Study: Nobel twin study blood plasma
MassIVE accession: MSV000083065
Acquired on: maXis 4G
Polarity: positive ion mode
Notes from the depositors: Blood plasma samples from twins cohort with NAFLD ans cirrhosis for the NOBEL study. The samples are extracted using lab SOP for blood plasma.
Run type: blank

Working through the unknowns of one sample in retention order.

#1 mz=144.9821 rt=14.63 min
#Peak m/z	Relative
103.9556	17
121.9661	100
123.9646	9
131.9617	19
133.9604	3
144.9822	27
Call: Reads as inorganic or metal-containing ion. (p = 0.80)

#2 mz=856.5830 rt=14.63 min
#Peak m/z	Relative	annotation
86.0957	11	C5H12N+
146.9826	31	C2H5NaO4P+
184.0735	5
673.5154	29
674.5204	11
675.5241	6
790.5700	4
797.5096	14	C45H75NaO8P+ loss of C3H9N
798.5215	6
856.5816	100	precursor
Call: Ion C48H84NNaO8P+, likely [M+Na]+ of C48H84NO8P; structure open. Likely class: Glycerophospholipids. (p = 0.75)

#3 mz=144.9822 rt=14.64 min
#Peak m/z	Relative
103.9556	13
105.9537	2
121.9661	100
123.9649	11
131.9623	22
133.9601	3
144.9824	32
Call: Reads as inorganic or metal-containing ion. A better scan would help confirm this. (p = 0.75)

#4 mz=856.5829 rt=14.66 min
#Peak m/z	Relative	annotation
86.0966	6	C5H12N+
146.9815	34	C2H5NaO4P+
184.0732	4
651.5366	6	C43H71O4+
673.5175	25
674.5240	10
790.5673	6
797.5072	12	C45H75NaO8P+ loss of C3H9N
798.5092	5
856.5822	100
Call: Ion C48H84NNaO8P+, likely [M+Na]+ of C48H84NO8P; structure open. (p = 0.90)

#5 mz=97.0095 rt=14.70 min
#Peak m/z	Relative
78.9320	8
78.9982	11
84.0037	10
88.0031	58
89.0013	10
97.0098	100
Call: Ion formula C2H3F2O2+; adduct and structure open. A better scan would help confirm this.

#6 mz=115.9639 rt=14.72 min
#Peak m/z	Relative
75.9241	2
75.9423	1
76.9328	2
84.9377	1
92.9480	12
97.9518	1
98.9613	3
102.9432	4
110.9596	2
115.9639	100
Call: Reads as inorganic or metal-containing ion. (p = 0.80)

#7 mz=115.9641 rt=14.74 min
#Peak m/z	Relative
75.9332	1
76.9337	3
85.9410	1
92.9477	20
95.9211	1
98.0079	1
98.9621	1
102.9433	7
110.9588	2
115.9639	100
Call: Reads as inorganic or metal-containing ion. (p = 0.80)

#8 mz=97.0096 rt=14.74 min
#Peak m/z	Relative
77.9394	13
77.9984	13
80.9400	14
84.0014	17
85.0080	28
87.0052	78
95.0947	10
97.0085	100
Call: Tentative composition C2H3F2O2+. A better scan would help confirm this.

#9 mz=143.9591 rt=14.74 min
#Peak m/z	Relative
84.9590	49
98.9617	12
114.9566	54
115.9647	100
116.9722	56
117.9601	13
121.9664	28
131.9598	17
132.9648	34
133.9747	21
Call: Reads as inorganic or metal-containing ion. (p = 0.80)

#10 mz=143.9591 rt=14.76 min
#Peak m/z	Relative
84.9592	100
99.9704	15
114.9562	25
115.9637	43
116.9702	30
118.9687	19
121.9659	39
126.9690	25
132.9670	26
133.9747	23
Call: Reads as inorganic or metal-containing ion. (p = 0.80)

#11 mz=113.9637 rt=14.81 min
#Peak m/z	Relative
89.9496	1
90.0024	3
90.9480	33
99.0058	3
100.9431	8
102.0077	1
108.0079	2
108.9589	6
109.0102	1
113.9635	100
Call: Reads as inorganic or metal-containing ion. (p = 0.80)

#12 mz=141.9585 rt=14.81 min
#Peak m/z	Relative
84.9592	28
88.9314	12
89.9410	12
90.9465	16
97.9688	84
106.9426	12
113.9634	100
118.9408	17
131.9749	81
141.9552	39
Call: Reads as inorganic or metal-containing ion. (p = 0.80)

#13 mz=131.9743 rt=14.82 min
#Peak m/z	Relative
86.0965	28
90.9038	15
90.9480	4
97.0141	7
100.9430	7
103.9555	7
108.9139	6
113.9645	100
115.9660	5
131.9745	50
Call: Reads as inorganic or metal-containing ion. (p = 0.80)

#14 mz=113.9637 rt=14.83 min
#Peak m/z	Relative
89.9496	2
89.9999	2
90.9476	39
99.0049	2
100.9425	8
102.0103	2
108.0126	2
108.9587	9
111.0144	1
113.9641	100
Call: Reads as inorganic or metal-containing ion. (p = 0.80)

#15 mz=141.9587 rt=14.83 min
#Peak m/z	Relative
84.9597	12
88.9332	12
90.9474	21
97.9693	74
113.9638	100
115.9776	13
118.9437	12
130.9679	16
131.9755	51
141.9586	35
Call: Reads as inorganic or metal-containing ion. (p = 0.80)

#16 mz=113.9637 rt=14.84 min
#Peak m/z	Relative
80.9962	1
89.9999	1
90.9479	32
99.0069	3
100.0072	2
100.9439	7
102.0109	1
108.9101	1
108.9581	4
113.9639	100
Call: Reads as inorganic or metal-containing ion. (p = 0.80)

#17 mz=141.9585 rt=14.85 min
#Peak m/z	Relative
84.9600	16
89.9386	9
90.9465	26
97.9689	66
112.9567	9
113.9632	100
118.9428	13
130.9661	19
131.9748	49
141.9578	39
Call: Reads as inorganic or metal-containing ion. (p = 0.80)

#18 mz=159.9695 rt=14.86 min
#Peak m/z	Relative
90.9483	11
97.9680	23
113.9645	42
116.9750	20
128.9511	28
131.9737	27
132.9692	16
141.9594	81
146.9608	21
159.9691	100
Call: Tentative composition C4H2NO4S+.

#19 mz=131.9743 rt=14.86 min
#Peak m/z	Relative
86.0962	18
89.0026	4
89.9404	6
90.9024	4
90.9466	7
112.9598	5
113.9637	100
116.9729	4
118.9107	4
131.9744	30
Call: Reads as inorganic or metal-containing ion. (p = 0.80)

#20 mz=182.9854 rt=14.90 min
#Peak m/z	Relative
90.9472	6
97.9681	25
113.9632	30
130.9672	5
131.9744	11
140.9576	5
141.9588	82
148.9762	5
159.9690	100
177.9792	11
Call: Reads as inorganic or metal-containing ion. (p = 0.80)

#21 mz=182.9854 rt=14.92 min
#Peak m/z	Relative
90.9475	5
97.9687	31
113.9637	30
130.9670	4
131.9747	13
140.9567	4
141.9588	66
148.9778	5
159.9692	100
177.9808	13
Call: Reads as inorganic or metal-containing ion. (p = 0.80)

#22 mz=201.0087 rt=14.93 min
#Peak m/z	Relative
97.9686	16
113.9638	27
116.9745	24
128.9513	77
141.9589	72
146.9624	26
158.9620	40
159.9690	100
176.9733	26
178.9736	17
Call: Reads as inorganic or metal-containing ion. (p = 0.80)

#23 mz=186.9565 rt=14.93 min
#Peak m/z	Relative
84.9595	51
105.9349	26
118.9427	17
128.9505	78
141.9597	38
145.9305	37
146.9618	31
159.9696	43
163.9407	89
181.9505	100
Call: Reads as inorganic or metal-containing ion. (p = 0.80)

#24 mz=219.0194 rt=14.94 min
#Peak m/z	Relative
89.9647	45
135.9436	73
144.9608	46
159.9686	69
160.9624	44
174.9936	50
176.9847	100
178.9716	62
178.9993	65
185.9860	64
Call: Reads as inorganic or metal-containing ion. (p = 0.65)

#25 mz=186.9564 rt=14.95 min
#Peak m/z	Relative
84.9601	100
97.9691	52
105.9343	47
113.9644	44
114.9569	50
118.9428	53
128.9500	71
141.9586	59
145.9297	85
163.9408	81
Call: Reads as inorganic or metal-containing ion. (p = 0.80)
